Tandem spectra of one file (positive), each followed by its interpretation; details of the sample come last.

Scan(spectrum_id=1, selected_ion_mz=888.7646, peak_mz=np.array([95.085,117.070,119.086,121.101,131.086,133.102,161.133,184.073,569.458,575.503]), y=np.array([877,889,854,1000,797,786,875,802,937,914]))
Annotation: Low-mass fragments fit 161.133 C12H17+, 131.086 C10H11+, 121.101 C9H13+, 119.086 C9H11+, 117.070 C9H9+, 95.085 C7H11+. The spectrum may be mixed. RT = 19.4 min Collision energy 30.

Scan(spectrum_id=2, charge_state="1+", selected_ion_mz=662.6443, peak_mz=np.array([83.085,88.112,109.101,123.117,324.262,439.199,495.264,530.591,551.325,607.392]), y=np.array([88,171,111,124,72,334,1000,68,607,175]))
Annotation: Composition C43H84NO3+; not identified further. This scan alone may not settle the call. Much of the strong signal is not assigned to this ion. RT = 19.4 min Collision energy 30.

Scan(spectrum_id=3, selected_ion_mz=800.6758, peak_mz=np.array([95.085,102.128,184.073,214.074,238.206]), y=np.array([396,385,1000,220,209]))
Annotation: Low-mass fragments fit 102.128 C6H16N+, 95.085 C7H11+. RT = 19.4 min Collision energy 30.

Scan(spectrum_id=4, charge_state="1+", selected_ion_mz=600.4680, peak_mz=np.array([89.059,133.086,291.108,295.167,302.883]), y=np.array([1000,850,201,202,224]), ann=["C4H9O2+","C6H13O3+","","",""])
Annotation: Tentatively Polidocanol, CCCCCCCCCCCCOCCOCCOCCOCCOCCOCCOCCOCCOCCO or a related isomer (C30H62O10, [M+NH4]+). RT = 19.4 min Collision energy 30.
Structure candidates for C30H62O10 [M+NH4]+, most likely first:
  Polidocanol, CCCCCCCCCCCCOCCOCCOCCOCCOCCOCCOCCOCCOCCO: 0.32
  CCCCCCOCCOCCOCCOCCOCCOCCOCCOCCOCCOCCCCCC: 0.06
  CCCCCCCOCCOCCOCCOCCOCCOCCOCCOCCOCCOCCCCC: 0.05
  none of these: 0.57

Scan(spectrum_id=5, selected_ion_mz=334.2223, peak_mz=np.array([101.059,150.031,169.087,178.222,263.963]), y=np.array([865,808,1000,899,819]), ann=["C5H9O2+","C8H6O3+•","C12H11N+•","",""])
Annotation: Ion formula probably C16H32NO6+. This scan alone may not settle the call. The spectrum may be mixed. RT = 19.3 min Collision energy 30.

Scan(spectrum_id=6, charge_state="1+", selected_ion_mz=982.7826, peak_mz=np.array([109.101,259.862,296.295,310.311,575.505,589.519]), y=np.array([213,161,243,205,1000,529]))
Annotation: Composition C57H109NO9P+; not identified further. RT = 19.3 min Collision energy 30.

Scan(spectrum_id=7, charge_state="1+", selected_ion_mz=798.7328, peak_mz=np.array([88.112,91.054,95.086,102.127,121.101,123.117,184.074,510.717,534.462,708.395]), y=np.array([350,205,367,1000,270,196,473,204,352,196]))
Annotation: Low-mass fragments fit 121.101 C9H13+, 102.127 C6H16N+, 91.054 C7H7+, 88.112 C5H14N+. Possible markers: 91.054 (benzyl or tropylium). RT = 19.4 min Collision energy 30.

Scan(spectrum_id=8, charge_state="1+", selected_ion_mz=812.6761, peak_mz=np.array([95.086,119.085,135.118,197.081,283.225,324.390,519.441,569.456]), y=np.array([606,472,535,649,645,436,1000,959]), ann=["C7H11+","C9H11+","","","","","C33H59O4+","C37H61O4+"])
Annotation: C51H90NO6+; most likely C51H86O6 as [M+NH4]+. No structure assigned. RT = 19.3 min Collision energy 30.

Scan(spectrum_id=9, selected_ion_mz=374.2536, peak_mz=np.array([65.038,88.112,102.128,140.981,141.091,231.786]), y=np.array([244,1000,273,218,244,196]), ann=["C5H5+","C5H14N+","C6H16N+","","C8H13O2+",""])
Annotation: Ion formula probably C19H36NO6+. The spectrum may be mixed. RT = 19.3 min Collision energy 30.

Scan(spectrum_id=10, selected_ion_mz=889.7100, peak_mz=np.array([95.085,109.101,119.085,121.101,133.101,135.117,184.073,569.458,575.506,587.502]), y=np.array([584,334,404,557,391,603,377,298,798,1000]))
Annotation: Low-mass fragments fit 135.117 C10H15+, 133.101 C10H13+, 121.101 C9H13+, 119.085 C9H11+, 109.101 C8H13+, 95.085 C7H11+. The spectrum may be mixed. RT = 19.4 min Collision energy 30.

Scan(spectrum_id=11, selected_ion_mz=392.2643, peak_mz=np.array([57.070,71.085,72.089,88.112,149.023,150.027,167.034]), y=np.array([137,128,43,130,1000,445,110]), ann=["C4H9+","C5H11+","","C5H14N+","C8H5O3+","","C8H7O4+"])
Annotation: Ion formula probably C19H38NO7+. This ion alone may not settle the call. The spectrum may be mixed. RT = 19.4 min Collision energy 30.

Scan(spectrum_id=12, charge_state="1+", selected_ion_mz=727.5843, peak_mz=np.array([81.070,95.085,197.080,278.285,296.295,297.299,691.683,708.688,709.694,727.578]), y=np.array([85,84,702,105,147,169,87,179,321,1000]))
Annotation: Low-mass fragments fit 95.085 C7H11+, 81.070 C6H9+. RT = 19.4 min Collision energy 30.

Scan(spectrum_id=13, charge_state="1+", selected_ion_mz=862.6916, peak_mz=np.array([95.085,109.101,131.086,135.117,145.102,543.442,549.488,563.470,577.479,603.524]), y=np.array([893,734,435,468,427,514,1000,388,583,539]), ann=["C7H11+","C8H13+","C10H11+","C10H15+","C11H13+","C38H57NO+•","C38H63NO+•","","",""])
Annotation: Ion formula probably C55H92NO6+. The spectrum may be mixed. RT = 19.4 min Collision energy 30.

Scan(spectrum_id=14, selected_ion_mz=663.4534, peak_mz=np.array([81.070,83.086,95.085,97.101,109.101,263.240,439.203,495.266,551.329,607.390]), y=np.array([42,49,95,51,81,48,283,1000,566,245]), ann=["C6H9+","C6H11+","C7H11+","C7H13+","C8H13+","","C26H32O4P+","C30H40O4P+","C34H48O4P+","C38H56O4P+"])
Annotation: Likely Tris(2,4-di-tert-butylphenyl)phosphate, CC(C)(C)c1ccc(OP(=O)(Oc2ccc(C(C)(C)C)cc2C(C)(C)C)Oc2ccc(C(C)(C)C)cc2C(C)(C)C)c(C(C)(C)C)c1 (C42H63O4P, [M+H]+). Likely class: Organic phosphoric acids and derivatives. The spectrum may be mixed. RT = 19.4 min Collision energy 30.
Structure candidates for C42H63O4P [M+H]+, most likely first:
  Tris(2,4-di-tert-butylphenyl)phosphate, CC(C)(C)c1ccc(OP(=O)(Oc2ccc(C(C)(C)C)cc2C(C)(C)C)Oc2ccc(C(C)(C)C)cc2C(C)(C)C)c(C(C)(C)C)c1: 0.79
  tris(3,5-ditert-butylphenyl) phosphate, CC(C)(C)c1cc(OP(=O)(Oc2cc(C(C)(C)C)cc(C(C)(C)C)c2)Oc2cc(C(C)(C)C)cc(C(C)(C)C)c2)cc(C(C)(C)C)c1: 0.04
  none of these: 0.17

Scan(spectrum_id=15, charge_state="1+", selected_ion_mz=420.2591, peak_mz=np.array([59.060,74.096,88.112,109.065,128.916,210.800,320.953]), y=np.array([426,372,1000,306,329,345,369]), ann=["","C4H12N+","C5H14N+","C7H9O+","","",""])
Annotation: Ion formula probably C20H38NO8+. This scan alone may not settle the call. RT = 19.4 min Collision energy 30.

Scan(spectrum_id=16, selected_ion_mz=418.2797, peak_mz=np.array([65.054,85.885,88.112,102.128,220.872]), y=np.array([196,207,1000,305,242]), ann=["","","C5H14N+","C6H16N+",""])
Annotation: Ion formula probably C21H40NO7+. This scan alone may not settle the call. The spectrum may be mixed. RT = 19.3 min Collision energy 30.

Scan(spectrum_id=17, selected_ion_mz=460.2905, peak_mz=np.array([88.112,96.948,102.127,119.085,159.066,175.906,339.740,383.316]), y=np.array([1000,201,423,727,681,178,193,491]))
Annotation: Low-mass fragments fit 119.085 C9H11+, 102.127 C6H16N+, 88.112 C5H14N+. The spectrum may be mixed. RT = 19.4 min Collision energy 30.

Scan(spectrum_id=18, charge_state="1+", selected_ion_mz=404.2640, peak_mz=np.array([74.096,83.924,88.112,102.128,143.071,153.903,253.182,291.114]), y=np.array([183,108,1000,183,136,128,147,115]), ann=["C4H12N+","","C5H14N+","C6H16N+","C7H11O3+","","C18H23N+•",""])
Annotation: Ion formula probably C20H38NO7+. This scan alone may not settle the call. RT = 19.4 min Collision energy 30.

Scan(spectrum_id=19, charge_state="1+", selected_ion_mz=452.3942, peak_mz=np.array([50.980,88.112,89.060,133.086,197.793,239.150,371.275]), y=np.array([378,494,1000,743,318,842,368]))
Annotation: Ion formula probably C24H54NO6+. This scan alone may not settle the call. The spectrum may be mixed. RT = 19.4 min Collision energy 30.

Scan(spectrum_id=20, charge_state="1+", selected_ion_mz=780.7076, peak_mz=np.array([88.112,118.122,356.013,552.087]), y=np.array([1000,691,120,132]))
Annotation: Ion formula probably C48H94NO6+. RT = 19.3 min Collision energy 30.

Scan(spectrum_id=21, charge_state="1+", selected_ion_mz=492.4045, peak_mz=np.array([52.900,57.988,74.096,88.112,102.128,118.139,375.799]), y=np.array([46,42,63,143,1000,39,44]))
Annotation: Ion formula probably C30H54NO4+. RT = 19.3 min Collision energy 30.

Scan(spectrum_id=22, charge_state="1+", selected_ion_mz=902.7812, peak_mz=np.array([95.085,105.070,117.070,119.086,121.101,131.086,159.117,201.163,297.242,298.248]), y=np.array([721,634,788,765,844,923,708,780,1000,909]), ann=["C7H11+","C8H9+","C9H9+","C9H11+","C9H13+","C10H11+","C12H15+","C15H21+","C18H33O3+",""])
Annotation: C56H104NO7+; most likely C56H100O7 as [M+NH4]+. No structure assigned. This scan alone may not settle the call. RT = 19.4 min Collision energy 30.

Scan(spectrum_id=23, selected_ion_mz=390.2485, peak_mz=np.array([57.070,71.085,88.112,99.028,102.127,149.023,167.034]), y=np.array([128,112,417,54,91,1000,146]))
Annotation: Low-mass fragments fit 102.127 C6H16N+, 88.112 C5H14N+, 71.085 C5H11+, 57.070 C4H9+. The spectrum may be mixed. RT = 19.4 min Collision energy 30.

Scan(spectrum_id=24, charge_state="1+", selected_ion_mz=714.6389, peak_mz=np.array([83.085,95.085,97.101,109.101,111.117,121.101,135.116,147.117,197.081,198.084]), y=np.array([196,176,272,242,182,166,217,166,1000,324]), ann=["C6H11+","C7H11+","C7H13+","C8H13+","C8H15+","C9H13+","C10H15+","C11H15+","C10H13O4+",""])
Annotation: Ion formula probably C46H84NO4+. RT = 19.4 min Collision energy 30.

Scan(spectrum_id=25, charge_state="1+", selected_ion_mz=318.1910, peak_mz=np.array([82.078,97.065,99.044,143.914,149.971,283.188]), y=np.array([683,700,1000,706,604,612]), ann=["","C6H9O+","C5H7O2+","","",""])
Annotation: Ion formula probably C15H28NO6+. This scan alone may not settle the call. RT = 19.3 min Collision energy 30.

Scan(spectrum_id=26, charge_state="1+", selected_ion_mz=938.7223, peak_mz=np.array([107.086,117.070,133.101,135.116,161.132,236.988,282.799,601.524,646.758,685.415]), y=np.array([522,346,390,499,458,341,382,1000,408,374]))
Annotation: Composition C61H96NO6+; not identified further. This scan alone may not settle the call. RT = 19.4 min Collision energy 30.

Scan(spectrum_id=27, charge_state="1+", selected_ion_mz=404.2641, peak_mz=np.array([59.060,60.913,88.112,300.347,386.262]), y=np.array([212,179,1000,184,174]), ann=["","","C5H14N+","",""])
Annotation: Ion formula probably C20H38NO7+. This scan alone may not settle the call. RT = 19.3 min Collision energy 30.

Scan(spectrum_id=28, selected_ion_mz=446.3110, peak_mz=np.array([56.072,59.015,59.060,69.099,88.112,93.108,102.128]), y=np.array([125,120,224,133,1000,117,206]), ann=["","","","","C5H14N+","","C6H16N+"])
Annotation: Ion formula probably C23H44NO7+. This scan alone may not settle the call. RT = 19.4 min Collision energy 30.

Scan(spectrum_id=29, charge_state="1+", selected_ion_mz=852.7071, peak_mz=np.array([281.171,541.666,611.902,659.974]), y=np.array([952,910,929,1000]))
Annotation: Ion formula probably C54H94NO6+. This scan alone may not settle the call. Much of the strong signal is not assigned to this ion. The spectrum may be mixed. RT = 19.4 min Collision energy 30.

Scan(spectrum_id=30, charge_state="1+", selected_ion_mz=496.4206, peak_mz=np.array([59.060,59.894,88.112,89.059,133.086,177.112,220.166,233.202,245.257,283.174]), y=np.array([264,242,400,880,1000,239,212,200,193,537]), ann=["","","","","","","","","","C12H27O7+"])
Annotation: Ion formula probably C26H58NO7+. RT = 19.3 min Collision energy 30.

Scan(spectrum_id=31, selected_ion_mz=392.2277, peak_mz=np.array([57.070,71.085,72.089,88.112,149.023,150.026,167.034,168.036]), y=np.array([121,145,31,178,1000,414,107,40]), ann=["C4H9+","C5H11+","","C5H14N+","C8H5O3+","","C8H7O4+",""])
Annotation: Ion formula probably C18H34NO8+. This ion alone may not settle the call. The spectrum may be mixed. RT = 19.3 min Collision energy 30.

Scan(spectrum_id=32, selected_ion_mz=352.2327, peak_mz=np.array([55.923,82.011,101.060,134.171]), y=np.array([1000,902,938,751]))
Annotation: Ion formula probably C16H34NO7+. This ion alone may not settle the call. Much of the strong signal is not assigned to this ion. RT = 19.4 min Collision energy 30.

Scan(spectrum_id=33, selected_ion_mz=418.2797, peak_mz=np.array([74.096,88.112,102.128,182.184,297.854]), y=np.array([292,1000,247,139,131]), ann=["C4H12N+","C5H14N+","C6H16N+","",""])
Annotation: Ion formula probably C21H40NO7+. RT = 19.4 min Collision energy 30.

Scan(spectrum_id=34, charge_state="1+", selected_ion_mz=432.2953, peak_mz=np.array([59.060,74.096,88.112,116.159,119.085,150.000,159.066,185.839,275.896,355.282]), y=np.array([129,185,1000,115,155,121,192,121,114,213]), ann=["","C4H12N+","C5H14N+","","C9H11+","","C7H11O4+","","",""])
Annotation: Ion formula probably C22H42NO7+. This scan alone may not settle the call. The spectrum may be mixed. RT = 19.4 min Collision energy 30.

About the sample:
Instrument: Thermo Orbitrap ID-X Tribrid
Sample: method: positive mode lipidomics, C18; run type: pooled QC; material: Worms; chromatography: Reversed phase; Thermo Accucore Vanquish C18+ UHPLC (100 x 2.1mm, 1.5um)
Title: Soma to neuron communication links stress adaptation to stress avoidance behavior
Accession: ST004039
